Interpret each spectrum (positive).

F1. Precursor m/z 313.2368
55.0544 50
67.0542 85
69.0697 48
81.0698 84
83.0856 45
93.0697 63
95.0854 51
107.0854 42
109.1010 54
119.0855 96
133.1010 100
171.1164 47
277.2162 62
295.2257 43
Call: Neutral losses: H2O to 295.2257, 2 H2O to 277.2162. Low-mass fragments fit 109.1010 C8H13+, 107.0854 C8H11+, 95.0854 C7H11+, 93.0697 C7H9+, 83.0856 C6H11+, 81.0698 C6H9+, 69.0697 C5H9+, 67.0542 C5H7+, 55.0544 C4H7+. Retention 5.5 min.

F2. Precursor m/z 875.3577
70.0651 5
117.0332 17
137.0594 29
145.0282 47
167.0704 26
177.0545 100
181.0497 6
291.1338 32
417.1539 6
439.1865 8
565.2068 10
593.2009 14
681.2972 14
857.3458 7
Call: Low-mass fragments fit 167.0704 C9H11O3+, 70.0651 C4H8N+. Retention 5.3 min.

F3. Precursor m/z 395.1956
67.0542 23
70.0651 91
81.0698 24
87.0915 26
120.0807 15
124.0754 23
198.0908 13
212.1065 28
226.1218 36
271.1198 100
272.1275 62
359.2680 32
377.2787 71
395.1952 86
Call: Likely formula C23H26N2O4 ([M+H]+, ion C23H27N2O4+). A better scan would help confirm this. Retention 5.5 min.
Structure candidates for C23H26N2O4 [M+H]+, most likely first: COc1cc(C=CC(=O)N(CCCCN)C(=O)C=Cc2ccccc2)ccc1O (in silico), p=0.08; COc1cc(C=CC(O)=NCCCCNC(=O)C=Cc2ccccc2)ccc1O (in silico), p=0.04; not listed, p=0.88
Peak assignments: 67.0542 C5H7+; 70.0651 C4H8N+; 81.0698 C6H9+; 87.0915 C4H11N2+; 120.0807 C8H10N+; 124.0754 C7H10NO+; 198.0908 C13H12NO+; 212.1065 C14H14NO+; 226.1218 C15H16NO+; 271.1198 C16H17NO3+•; 272.1275 C16H18NO3+; 395.1952 C23H27N2O4+ precursor

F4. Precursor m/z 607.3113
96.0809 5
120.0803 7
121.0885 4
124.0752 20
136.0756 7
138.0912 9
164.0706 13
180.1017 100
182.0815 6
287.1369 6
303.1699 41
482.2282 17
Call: Likely formula C33H42N4O7 ([M+H]+, ion C33H43N4O7+). Retention 5.2 min.
Peak assignments: 96.0809 C6H10N+; 120.0803 C8H10N+; 124.0752 C7H10NO+; 136.0756 C8H10NO+; 138.0912 C8H12NO+; 164.0706 C9H10NO2+; 180.1017 C10H14NO2+; 182.0815 C9H12NO3+; 303.1699 C17H23N2O3+; 482.2282 C26H32N3O6+

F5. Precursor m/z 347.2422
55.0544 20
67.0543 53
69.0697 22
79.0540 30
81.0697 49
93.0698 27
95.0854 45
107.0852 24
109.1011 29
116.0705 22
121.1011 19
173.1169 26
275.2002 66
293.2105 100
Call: Likely formula C18H34O6 ([M+H]+, ion C18H35O6+). Retention 5.3 min.
Structure candidates for C18H34O6 [M+H]+, most likely first: Phloionic acid, O=C(O)CCCCCCCC(O)C(O)CCCCCCCC(=O)O, p=0.30; 13-(2,3-dihydroxycyclopentyl)-6,7-dihydroxytridecanoic acid, O=C(O)CCCCC(O)C(O)CCCCCCC1CCC(O)C1O, p=0.04; not listed, p=0.66
Peak assignments: 55.0544 C4H7+; 67.0543 C5H7+; 69.0697 C5H9+; 79.0540 C6H7+; 81.0697 C6H9+; 93.0698 C7H9+; 95.0854 C7H11+; 107.0852 C8H11+; 109.1011 C8H13+; 121.1011 C9H13+; 173.1169 C9H17O3+; 275.2002 C18H27O2+ loss of H8O4; 293.2105 C18H29O3+ loss of 3 H2O

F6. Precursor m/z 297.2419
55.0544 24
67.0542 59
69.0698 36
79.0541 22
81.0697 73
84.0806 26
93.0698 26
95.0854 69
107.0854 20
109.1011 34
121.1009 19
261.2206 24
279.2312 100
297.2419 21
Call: Neutral losses: H2O to 279.2312, 2 H2O to 261.2206. Low-mass fragments fit 121.1009 C9H13+, 109.1011 C8H13+, 107.0854 C8H11+, 95.0854 C7H11+, 93.0698 C7H9+, 84.0806 C5H10N+, 81.0697 C6H9+, 79.0541 C6H7+, 69.0698 C5H9+, 67.0542 C5H7+, 55.0544 C4H7+. Possible markers: 84.0806 (lysine or pipecolate immonium). Retention 5.4 min.

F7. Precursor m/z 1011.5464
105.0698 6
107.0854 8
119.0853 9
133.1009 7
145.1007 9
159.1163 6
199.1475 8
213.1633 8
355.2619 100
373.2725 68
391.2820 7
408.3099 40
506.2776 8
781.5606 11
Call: Low-mass fragments fit 159.1163 C12H15+, 145.1007 C11H13+, 133.1009 C10H13+, 119.0853 C9H11+, 107.0854 C8H11+, 105.0698 C8H9+. Retention 5.5 min.

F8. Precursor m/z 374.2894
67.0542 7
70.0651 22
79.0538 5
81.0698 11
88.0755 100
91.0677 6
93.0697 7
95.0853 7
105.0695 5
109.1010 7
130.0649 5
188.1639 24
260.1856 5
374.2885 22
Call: Likely formula C20H39NO5 ([M+H]+, ion C20H40NO5+). Retention 5.0 min.
Peak assignments: 67.0542 C5H7+; 70.0651 C4H8N+; 79.0538 C6H7+; 81.0698 C6H9+; 88.0755 C4H10NO+; 93.0697 C7H9+; 95.0853 C7H11+; 105.0695 C8H9+; 109.1010 C8H13+; 130.0649 C9H8N+; 188.1639 C10H22NO2+; 260.1856 C13H26NO4+; 374.2885 C20H40NO5+ precursor

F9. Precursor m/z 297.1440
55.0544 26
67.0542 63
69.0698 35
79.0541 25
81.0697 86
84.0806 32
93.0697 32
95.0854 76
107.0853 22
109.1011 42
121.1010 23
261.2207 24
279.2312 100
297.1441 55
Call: Likely formula C14H20N2O5 ([M+H]+, ion C14H21N2O5+). Class: Carboxylic acids and derivatives. A better scan would help confirm this. Retention 5.4 min.
Structure candidates for C14H20N2O5 [M+H]+, most likely first: CC(=O)NC(CCCCn1cc(O)c(=O)cc1C)C(=O)O (in silico), p=0.09; CC(=O)NC(CCCCn1ccc(=O)c(O)c1C)C(=O)O (in silico), p=0.06; not listed, p=0.85
Peak assignments: 55.0544 C4H7+; 67.0542 C5H7+; 69.0698 C5H9+; 79.0541 C6H7+; 81.0697 C6H9+; 84.0806 C5H10N+; 93.0697 C7H9+; 95.0854 C7H11+; 107.0853 C8H11+; 109.1011 C8H13+; 121.1010 C9H13+; 297.1441 C14H21N2O5+ precursor

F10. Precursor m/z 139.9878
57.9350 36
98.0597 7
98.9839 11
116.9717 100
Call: Likely inorganic or metal-containing ion. Retention 5.4 min.

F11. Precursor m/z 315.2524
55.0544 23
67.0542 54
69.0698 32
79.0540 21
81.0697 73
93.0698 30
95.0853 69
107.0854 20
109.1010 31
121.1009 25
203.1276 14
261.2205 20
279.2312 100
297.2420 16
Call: Tentatively the lipid FA 18:1;O2 (C18H34O4, [M+H]+). Retention 5.4 min.
Peak assignments: 55.0544 C4H7+; 67.0542 C5H7+; 69.0698 C5H9+; 79.0540 C6H7+; 81.0697 C6H9+; 93.0698 C7H9+; 95.0853 C7H11+; 107.0854 C8H11+; 109.1010 C8H13+; 121.1009 C9H13+; 203.1276 C10H19O4+; 261.2205 C18H29O+ loss of 3 H2O; 279.2312 C18H31O2+ loss of 2 H2O; 297.2420 C18H33O3+ loss of H2O

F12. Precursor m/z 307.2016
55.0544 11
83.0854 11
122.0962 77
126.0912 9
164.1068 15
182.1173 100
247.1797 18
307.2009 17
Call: Ion formula probably C17H27N2O3+. Retention 5.2 min.
Peak assignments: 55.0544 C4H7+; 83.0854 C6H11+; 122.0962 C8H12N+; 126.0912 C7H12NO+; 164.1068 C10H14NO+; 182.1173 C10H16NO2+; 247.1797 C15H23N2O+ loss of C2H4O2; 307.2009 C17H27N2O3+ precursor

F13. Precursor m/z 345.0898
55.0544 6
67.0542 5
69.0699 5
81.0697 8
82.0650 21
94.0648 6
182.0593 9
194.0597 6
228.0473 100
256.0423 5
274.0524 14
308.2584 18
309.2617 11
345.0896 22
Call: Likely formula C17H16N2O4S ([M+H]+, ion C17H17N2O4S+). Retention 5.3 min.
Peak assignments: 55.0544 C4H7+; 67.0542 C5H7+; 69.0699 C5H9+; 81.0697 C6H9+; 82.0650 C5H8N+; 94.0648 C6H8N+; 182.0593 C12H8NO+; 194.0597 C13H8NO+; 228.0473 C13H10NOS+; 256.0423 C14H10NO2S+ loss of C3H7NO2; 274.0524 C14H12NO3S+ loss of C3H5NO; 345.0896 C17H17N2O4S+ precursor

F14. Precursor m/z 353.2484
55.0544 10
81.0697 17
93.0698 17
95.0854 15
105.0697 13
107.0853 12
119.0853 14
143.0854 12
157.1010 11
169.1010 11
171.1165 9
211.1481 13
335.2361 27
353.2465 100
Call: Ion formula probably C24H33O2+. May be an in-source fragment. Retention 5.4 min.
Peak assignments: 55.0544 C4H7+; 81.0697 C6H9+; 93.0698 C7H9+; 95.0854 C7H11+; 105.0697 C8H9+; 107.0853 C8H11+; 119.0853 C9H11+; 143.0854 C11H11+; 157.1010 C12H13+; 169.1010 C13H13+; 171.1165 C13H15+; 211.1481 C16H19+; 335.2361 C24H31O+ loss of H2O; 353.2465 C24H33O2+ precursor

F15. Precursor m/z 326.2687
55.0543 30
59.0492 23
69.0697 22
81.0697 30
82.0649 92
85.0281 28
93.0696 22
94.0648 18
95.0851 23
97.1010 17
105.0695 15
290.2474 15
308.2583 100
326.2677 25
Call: Tentatively the lipid SPB 19:3;O3 (C19H35NO3, [M+H]+). Retention 5.0 min.
Peak assignments: 55.0543 C4H7+; 59.0492 C3H7O+; 69.0697 C5H9+; 81.0697 C6H9+; 82.0649 C5H8N+; 85.0281 C4H5O2+; 93.0696 C7H9+; 94.0648 C6H8N+; 95.0851 C7H11+; 97.1010 C7H13+; 105.0695 C8H9+; 290.2474 C19H32NO+ loss of 2 H2O; 308.2583 C19H34NO2+ loss of H2O; 326.2677 C19H36NO3+ precursor

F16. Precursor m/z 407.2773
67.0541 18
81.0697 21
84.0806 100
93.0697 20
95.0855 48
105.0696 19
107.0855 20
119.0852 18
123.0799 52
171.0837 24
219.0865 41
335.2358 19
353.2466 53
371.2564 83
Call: Neutral losses: 2 H2O to 371.2564, 3 H2O to 353.2466. Low-mass fragments fit 123.0799 C8H11O+, 119.0852 C9H11+, 107.0855 C8H11+, 105.0696 C8H9+, 95.0855 C7H11+, 93.0697 C7H9+, 84.0806 C5H10N+, 81.0697 C6H9+, 67.0541 C5H7+. Possible markers: 84.0806 (lysine or pipecolate immonium). Retention 5.4 min.

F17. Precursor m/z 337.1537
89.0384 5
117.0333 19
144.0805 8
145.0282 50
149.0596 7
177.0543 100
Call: Likely COc1cc(C=CC(=O)NCCc2c[nH]c3ccccc23)ccc1O (C20H20N2O3, [M+H]+). Retention 5.4 min.
Structure candidates for C20H20N2O3 [M+H]+, most likely first: COc1cc(C=CC(=O)NCCc2c[nH]c3ccccc23)ccc1O, p=0.77; not listed, p=0.23
Peak assignments: 89.0384 C7H5+; 117.0333 C8H5O+; 144.0805 C10H10N+ (*CCc1c[nH]c2ccccc12); 145.0282 C9H5O2+; 149.0596 C9H9O2+ (*C=Cc1ccc(O)c(OC)c1); 177.0543 C10H9O3+ feruloyl acylium

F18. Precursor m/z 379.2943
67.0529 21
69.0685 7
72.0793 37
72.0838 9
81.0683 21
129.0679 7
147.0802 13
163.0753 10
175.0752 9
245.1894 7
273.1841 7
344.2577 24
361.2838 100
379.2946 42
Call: Likely formula C22H38N2O3 ([M+H]+, ion C22H39N2O3+). Retention 5.5 min.
Peak assignments: 147.0802 C10H11O+; 163.0753 C10H11O2+; 175.0752 C11H11O2+; 245.1894 C17H25O+; 344.2577 C22H34NO2+ loss of H2O + NH3; 361.2838 C22H37N2O2+ loss of H2O; 379.2946 C22H39N2O3+ precursor

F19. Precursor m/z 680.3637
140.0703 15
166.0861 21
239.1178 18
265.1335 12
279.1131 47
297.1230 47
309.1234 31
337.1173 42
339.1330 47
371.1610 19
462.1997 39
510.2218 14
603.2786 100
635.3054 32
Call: Neutral losses: C2H7N to 635.3054. Low-mass fragments fit 140.0703 C7H10NO2+. Retention 5.1 min.

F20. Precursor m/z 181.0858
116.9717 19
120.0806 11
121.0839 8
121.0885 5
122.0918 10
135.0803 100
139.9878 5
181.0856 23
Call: Ranked ion formulas (unconfirmed): C10H13O3+ (42% of fragment height). If right, neutral C10H12O3, [M+H]+. Neutral losses: CH2O2 to 135.0803. Low-mass fragments fit 135.0803 C9H11O+. Retention 5.1 min.

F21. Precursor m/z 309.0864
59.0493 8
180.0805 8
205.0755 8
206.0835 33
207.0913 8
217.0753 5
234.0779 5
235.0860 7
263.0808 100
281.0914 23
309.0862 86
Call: [M+H]+ of C17H12N2O4; best candidate, uncertain: Flazin, O=C(O)c1cc2c([nH]c3ccccc32)c(-c2ccc(CO)o2)n1. Retention 4.9 min.
Structure candidates for C17H12N2O4 [M+H]+, most likely first: Flazin, O=C(O)c1cc2c([nH]c3ccccc32)c(-c2ccc(CO)o2)n1, p=0.52; O=C1c2ncccc2-c2[nH]c(=O)c3cc(CO)c(CO)cc3c21, p=0.03; not listed, p=0.45
Peak assignments: 180.0805 C13H10N+; 205.0755 C14H9N2+; 206.0835 C14H10N2+•; 207.0913 C14H11N2+; 217.0753 C15H9N2+ loss of C2H4O4; 235.0860 C15H11N2O+ loss of C2H2O3; 263.0808 C16H11N2O2+ loss of CH2O2; 281.0914 C16H13N2O3+ loss of CO; 309.0862 C17H13N2O4+ precursor

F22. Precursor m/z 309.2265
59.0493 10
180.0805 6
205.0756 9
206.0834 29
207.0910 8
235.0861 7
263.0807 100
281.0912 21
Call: Ion formula probably C15H33O6+. Some main peaks are unassigned, so the spectrum may be mixed. Retention 4.9 min.

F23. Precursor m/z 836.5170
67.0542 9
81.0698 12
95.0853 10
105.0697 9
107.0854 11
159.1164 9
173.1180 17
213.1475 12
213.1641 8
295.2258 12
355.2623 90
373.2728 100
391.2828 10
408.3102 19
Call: Low-mass fragments fit 159.1164 C12H15+, 107.0854 C8H11+, 105.0697 C8H9+, 95.0853 C7H11+, 81.0698 C6H9+, 67.0542 C5H7+. Retention 5.5 min.

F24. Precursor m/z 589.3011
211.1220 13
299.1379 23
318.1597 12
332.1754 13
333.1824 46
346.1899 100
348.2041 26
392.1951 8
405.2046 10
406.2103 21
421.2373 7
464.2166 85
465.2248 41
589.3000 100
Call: Likely formula C33H40N4O6 ([M+H]+, ion C33H41N4O6+). Retention 5.3 min.
Structure candidates for C33H40N4O6 [M+H]+, most likely first: CC=C1C(=CC2=NC(=Cc3[nH]c(CC4NC(=O)C(CC)=C4C)c(C)c3CCC(=O)O)C(CCC(=O)O)=C2C)NC(=O)C1C (in silico), p=0.10; not listed, p=0.90
Peak assignments: 211.1220 C14H15N2+; 299.1379 C17H19N2O3+; 318.1597 C20H20N3O+; 332.1754 C21H22N3O+; 333.1824 C21H23N3O+•; 346.1899 C22H24N3O+; 348.2041 C19H28N2O4+•; 392.1951 C23H26N3O3+; 405.2046 C26H29O4+; 406.2103 C24H28N3O3+; 464.2166 C26H30N3O5+; 589.3000 C33H41N4O6+ precursor

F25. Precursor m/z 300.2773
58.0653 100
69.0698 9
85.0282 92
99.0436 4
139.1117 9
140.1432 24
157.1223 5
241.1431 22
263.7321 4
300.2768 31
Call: Low-mass fragments fit 85.0282 C4H5O2+, 69.0698 C5H9+, 58.0653 C3H8N+. Retention 5.0 min.

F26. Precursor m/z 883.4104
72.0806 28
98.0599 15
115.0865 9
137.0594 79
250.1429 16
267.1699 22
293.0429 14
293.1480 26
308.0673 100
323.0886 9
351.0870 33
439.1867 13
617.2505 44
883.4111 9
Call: Ion formula probably C48H59N4O12+. Retention 5.2 min.
Peak assignments: 72.0806 C4H10N+; 98.0599 C5H8NO+; 115.0865 C5H11N2O+; 137.0594 C8H9O2+; 250.1429 C14H20NO3+; 267.1699 C14H23N2O3+; 293.1480 C15H21N2O4+; 439.1867 C24H27N2O6+; 883.4111 C48H59N4O12+ precursor

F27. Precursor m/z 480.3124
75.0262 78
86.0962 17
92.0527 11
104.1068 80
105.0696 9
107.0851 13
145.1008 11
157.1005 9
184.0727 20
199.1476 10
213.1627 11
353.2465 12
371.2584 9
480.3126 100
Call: Likely formula C27H45NO4S ([M+H]+, ion C27H46NO4S+). Retention 5.5 min.
Structure candidates for C27H45NO4S [M+H]+, most likely first: CSCCNC(=O)CCC(C)C1CCC2C3C(O)CC4CC(O)CCC4(C)C3CC(=O)C12C (in silico), p=0.14; CSCCNC(=O)CCC(C)C1CCC2C3C(=O)C(O)C4CC(O)CCC4(C)C3CCC12C (in silico), p=0.05; not listed, p=0.81
Peak assignments: 75.0262 C3H7S+; 86.0962 C5H12N+; 92.0527 C3H10NS+; 104.1068 C5H14NO+; 105.0696 C8H9+; 107.0851 C8H11+; 145.1008 C11H13+; 157.1005 C12H13+; 184.0727 C9H12O4+•; 199.1476 C15H19+; 213.1627 C16H21+; 353.2465 C24H33O2+; 371.2584 C24H35O3+; 480.3126 C27H46NO4S+ precursor

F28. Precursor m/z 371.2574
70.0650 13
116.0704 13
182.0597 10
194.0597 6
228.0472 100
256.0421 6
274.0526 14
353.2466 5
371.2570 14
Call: Low-mass fragments fit 116.0704 C5H10NO2+, 70.0650 C4H8N+. Retention 5.4 min.

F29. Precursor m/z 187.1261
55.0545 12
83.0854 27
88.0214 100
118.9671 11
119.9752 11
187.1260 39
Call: Likely 3-cyclohexyl-1,1-dimethylthiourea, CN(C)C(=S)NC1CCCCC1 (C9H18N2S, [M+H]+). Retention 5.5 min.
Structure candidates for C9H18N2S [M+H]+, most likely first: 3-cyclohexyl-1,1-dimethylthiourea, CN(C)C(=S)NC1CCCCC1, p=0.74; not listed, p=0.26
Peak assignments: 55.0545 C4H7+; 83.0854 C6H11+ (*C1CCCCC1); 88.0214 C3H6NS+ loss of C6H13N; 187.1260 C9H19N2S+ precursor

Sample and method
Organism or sample type: Mus musculus
Mass spectrometer: Q Exactive
Sample: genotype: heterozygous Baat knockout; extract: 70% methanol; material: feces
Title: BAAT knockout mouse metabolome
Repository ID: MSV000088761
